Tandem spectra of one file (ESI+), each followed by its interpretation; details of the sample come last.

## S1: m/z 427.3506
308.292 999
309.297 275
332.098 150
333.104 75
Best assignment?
Tentatively CCCCCCCCC=CCCCCCCCC(=O)NCCN(CCO)CC(=O)O or a related isomer (C24H46N2O4, [M+H]+). RT 473 s.
Ranked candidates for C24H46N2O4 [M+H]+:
52% CCCCCCCCC=CCCCCCCCC(=O)NCCN(CCO)CC(=O)O
48% other
Peak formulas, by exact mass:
308.292 = C20H38NO+

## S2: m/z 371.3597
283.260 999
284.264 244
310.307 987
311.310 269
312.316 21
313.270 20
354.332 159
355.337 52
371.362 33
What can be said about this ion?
Likely formula C22H46N2O2 ([M+H]+, ion C22H47N2O2+). RT 500 s.
Ranked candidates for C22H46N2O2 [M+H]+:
30% N-[2-(2-hydroxyethylamino)ethyl]octadecanamide, CCCCCCCCCCCCCCCCCC(=O)NCCNCCO
3% N-(2-aminoethyl)-N-(2-hydroxyethyl)octadecanamide, CCCCCCCCCCCCCCCCCC(=O)N(CCN)CCO
67% other
Peak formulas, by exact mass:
371.362 = C22H47N2O2+ precursor
354.332 = C22H44NO2+ (loss of NH3)
310.307 = C20H40NO+ (loss of C2H7NO)
283.260 = C18H35O2+ (loss of C4H12N2)

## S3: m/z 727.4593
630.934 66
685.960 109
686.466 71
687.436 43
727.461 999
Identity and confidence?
Tentative composition C37H68NaO12+. Another ion of the same compound would help confirm this. RT 504 s.

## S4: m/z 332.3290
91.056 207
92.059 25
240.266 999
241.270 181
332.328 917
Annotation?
Tentatively dodecyl-[(4-ethylphenyl)methyl]-dimethylazanium, CCCCCCCCCCCC[N+](C)(C)Cc1ccc(CC)cc1 or a related isomer (C23H42N, [M]+). A better scan would help confirm this. RT 505 s.
Ranked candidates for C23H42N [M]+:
54% dodecyl-[(4-ethylphenyl)methyl]-dimethylazanium, CCCCCCCCCCCC[N+](C)(C)Cc1ccc(CC)cc1
46% other
Peak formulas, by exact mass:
332.328 = C23H42N+ precursor
240.266 = C16H34N+ (loss of C7H8)
91.056 = C7H7+

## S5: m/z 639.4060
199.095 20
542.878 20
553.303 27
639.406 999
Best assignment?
[M+Na]+ of C33H60O10; best candidate, uncertain: Nonoxynol-9, CCCCCCCCCc1ccc(OCCOCCOCCOCCOCCOCCOCCOCCOCCO)cc1. A better scan would help confirm this. RT 507 s.
Ranked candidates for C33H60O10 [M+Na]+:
55% Nonoxynol-9, CCCCCCCCCc1ccc(OCCOCCOCCOCCOCCOCCOCCOCCOCCO)cc1
3% CCCCCCCCCc1ccccc1OCCOCCOCCOCCOCCOCCOCCOCCOCCO
42% other
Peak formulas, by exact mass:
639.406 = C33H60NaO10+ precursor
553.303 = C27H46NaO10+ (loss of C6H14)

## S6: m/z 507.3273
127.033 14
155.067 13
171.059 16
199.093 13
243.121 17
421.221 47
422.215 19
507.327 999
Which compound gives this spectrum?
Tentative composition C29H47O7+. RT 509 s.

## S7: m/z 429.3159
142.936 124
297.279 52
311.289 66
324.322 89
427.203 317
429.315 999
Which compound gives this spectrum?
The ion is C22H46NaO6+. Another ion of the same compound would help confirm this. RT 533 s.

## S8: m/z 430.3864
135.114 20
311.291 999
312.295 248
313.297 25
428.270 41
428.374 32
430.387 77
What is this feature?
Tentatively bis(2-hydroxyethyl)-methyl-(2-octadecanoyloxyethyl)azanium, CCCCCCCCCCCCCCCCCC(=O)OCC[N+](C)(CCO)CCO or a related isomer (C25H52NO4, [M]+). RT 539 s.
Ranked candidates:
62% bis(2-hydroxyethyl)-methyl-(2-octadecanoyloxyethyl)azanium, CCCCCCCCCCCCCCCCCC(=O)OCC[N+](C)(CCO)CCO as [M]+
4% 2-(2-prop-2-enoxyethoxy)ethyl octadecanoate, C=CCOCCOCCOC(=O)CCCCCCCCCCCCCCCCC as [M+NH4]+
3% 2-[2-[2-(methylamino)ethoxy]ethoxy]ethyl octadecanoate, CCCCCCCCCCCCCCCCCC(=O)OCCOCCOCCNC as [M+H]+
31% other
Peak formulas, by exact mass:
430.387 = C25H52NO4+ precursor
311.291 = C20H39O2+

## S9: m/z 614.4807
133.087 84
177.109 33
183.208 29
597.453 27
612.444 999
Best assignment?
Tentative composition C31H68NO10+. A better scan would help confirm this. Much of the strong signal is not assigned to this ion. RT 544 s.

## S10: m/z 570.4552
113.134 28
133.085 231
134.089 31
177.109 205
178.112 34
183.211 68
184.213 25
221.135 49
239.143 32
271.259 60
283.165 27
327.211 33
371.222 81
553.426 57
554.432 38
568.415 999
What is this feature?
The ion is C29H64NO9+. A better scan would help confirm this. Much of the strong signal is not assigned to this ion. RT 548 s.

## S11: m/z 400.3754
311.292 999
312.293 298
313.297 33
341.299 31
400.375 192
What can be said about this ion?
Tentatively 2-hydroxyethyl-dimethyl-(2-octadecanoyloxyethyl)azanium, CCCCCCCCCCCCCCCCCC(=O)OCC[N+](C)(C)CCO or a related isomer (C24H50NO3, [M]+). RT 548 s.
Ranked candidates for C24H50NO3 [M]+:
59% 2-hydroxyethyl-dimethyl-(2-octadecanoyloxyethyl)azanium, CCCCCCCCCCCCCCCCCC(=O)OCC[N+](C)(C)CCO
41% other
Peak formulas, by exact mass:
400.375 = C24H50NO3+ precursor
311.292 = C20H39O2+ (loss of C4H11NO)

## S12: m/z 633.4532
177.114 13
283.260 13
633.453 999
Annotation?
Likely formula C32H66O10 ([M+Na]+, ion C32H66NaO10+). Another ion of the same compound would help confirm this. RT 574 s.
Peak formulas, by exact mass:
633.453 = C32H66NaO10+ precursor
283.260 = C18H35O2+
177.114 = C8H17O4+

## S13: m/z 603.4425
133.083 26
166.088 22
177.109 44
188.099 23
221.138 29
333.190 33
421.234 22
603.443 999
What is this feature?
Tentative composition C31H64NaO9+. A better scan would help confirm this. RT 602 s.

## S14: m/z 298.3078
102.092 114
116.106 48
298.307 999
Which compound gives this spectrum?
Likely formula C19H39NO ([M+H]+, ion C19H40NO+). Likely class: Fatty Acyls. RT 640 s.
Peak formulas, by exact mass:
298.307 = C19H40NO+ precursor
116.106 = C6H14NO+
102.092 = C5H12NO+

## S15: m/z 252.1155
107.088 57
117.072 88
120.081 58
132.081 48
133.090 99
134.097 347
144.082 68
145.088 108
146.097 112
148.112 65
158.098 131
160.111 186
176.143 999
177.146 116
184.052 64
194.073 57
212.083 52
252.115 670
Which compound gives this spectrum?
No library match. Candidate ion formulas, none certain: C14H19ClNO+ (score 0.33, explains 91%). RT 855 s.

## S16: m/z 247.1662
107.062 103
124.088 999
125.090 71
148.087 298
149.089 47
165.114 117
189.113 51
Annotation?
Tentative composition C12H19N6+. RT 856 s.
Peak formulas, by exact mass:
189.113 = C10H13N4+ (loss of C2H6N2)
165.114 = C8H13N4+ (loss of C4H6N2)
148.087 = C8H10N3+ (loss of C4H9N3)
124.088 = C6H10N3+
107.062 = C6H7N2+

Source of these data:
Species named by the depositors: Homo sapiens
Acquired on: maXis
Material: child mattress dust
Health: no asthma
Title: Mattress Dust
